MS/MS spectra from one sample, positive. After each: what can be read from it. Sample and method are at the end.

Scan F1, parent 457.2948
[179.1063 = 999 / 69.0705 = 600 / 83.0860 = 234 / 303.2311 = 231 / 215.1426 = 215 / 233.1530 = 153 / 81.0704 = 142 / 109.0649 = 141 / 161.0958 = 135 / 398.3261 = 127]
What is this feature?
Small ions: 109.0649 C7H9O+. No confident formula. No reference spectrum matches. Retention time: 54.3 min.

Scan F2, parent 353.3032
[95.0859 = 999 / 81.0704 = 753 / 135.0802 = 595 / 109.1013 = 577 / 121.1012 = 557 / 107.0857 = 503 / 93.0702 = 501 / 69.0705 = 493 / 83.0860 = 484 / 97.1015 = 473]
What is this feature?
Small ions: 135.0802 C9H11O+, 121.1012 C9H13+, 109.1013 C8H13+, 107.0857 C8H11+, 95.0859 C7H11+. No confident formula. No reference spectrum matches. Retention time: 54.3 min.

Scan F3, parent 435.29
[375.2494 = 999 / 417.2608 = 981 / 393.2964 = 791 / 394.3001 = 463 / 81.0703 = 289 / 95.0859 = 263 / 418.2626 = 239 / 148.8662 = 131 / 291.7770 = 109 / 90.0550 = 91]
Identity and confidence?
Small ions: 95.0859 C7H11+, 90.0550 C3H8NO2+. No confident formula. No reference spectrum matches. Retention time: 54.4 min.

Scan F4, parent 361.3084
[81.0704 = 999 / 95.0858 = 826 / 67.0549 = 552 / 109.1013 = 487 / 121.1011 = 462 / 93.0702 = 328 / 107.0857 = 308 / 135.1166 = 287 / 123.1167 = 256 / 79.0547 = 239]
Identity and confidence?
Small ions: 121.1011 C9H13+, 109.1013 C8H13+, 107.0857 C8H11+, 95.0858 C7H11+, 93.0702 C7H9+. No confident formula. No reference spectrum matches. Retention time: 54.4 min.

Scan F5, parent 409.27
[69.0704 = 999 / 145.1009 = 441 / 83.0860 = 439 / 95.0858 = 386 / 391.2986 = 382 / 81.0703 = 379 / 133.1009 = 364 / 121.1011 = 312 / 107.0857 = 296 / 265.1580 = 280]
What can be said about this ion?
Small ions: 145.1009 C11H13+, 133.1009 C10H13+, 121.1011 C9H13+, 107.0857 C8H11+, 95.0858 C7H11+. No confident formula. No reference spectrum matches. Retention time: 54.4 min.

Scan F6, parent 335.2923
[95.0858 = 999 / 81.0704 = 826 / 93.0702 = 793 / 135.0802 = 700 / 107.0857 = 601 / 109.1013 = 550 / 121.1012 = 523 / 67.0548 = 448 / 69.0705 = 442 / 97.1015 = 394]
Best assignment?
Small ions: 135.0802 C9H11O+, 109.1013 C8H13+, 107.0857 C8H11+, 95.0858 C7H11+, 93.0702 C7H9+. No confident formula. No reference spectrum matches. Retention time: 54.4 min.

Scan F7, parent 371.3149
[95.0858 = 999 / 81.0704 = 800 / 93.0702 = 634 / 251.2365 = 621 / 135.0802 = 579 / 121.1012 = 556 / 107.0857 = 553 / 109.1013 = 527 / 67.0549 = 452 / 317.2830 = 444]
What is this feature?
Small ions: 135.0802 C9H11O+, 121.1012 C9H13+, 107.0857 C8H11+, 95.0858 C7H11+, 93.0702 C7H9+. No confident formula. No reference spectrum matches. Retention time: 54.4 min.

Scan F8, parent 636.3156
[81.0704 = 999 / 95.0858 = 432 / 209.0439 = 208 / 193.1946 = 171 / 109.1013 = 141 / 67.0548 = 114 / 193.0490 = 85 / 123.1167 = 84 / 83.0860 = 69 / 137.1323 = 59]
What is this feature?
Small ions: 137.1323 C10H17+, 123.1167 C9H15+, 109.1013 C8H13+, 95.0858 C7H11+. No confident formula. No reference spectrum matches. Retention time: 54.4 min.

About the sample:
Sample origin: Aspergillus wentii
Instrument: Q Exactive
Title: FAC-MS A terreus
Accession: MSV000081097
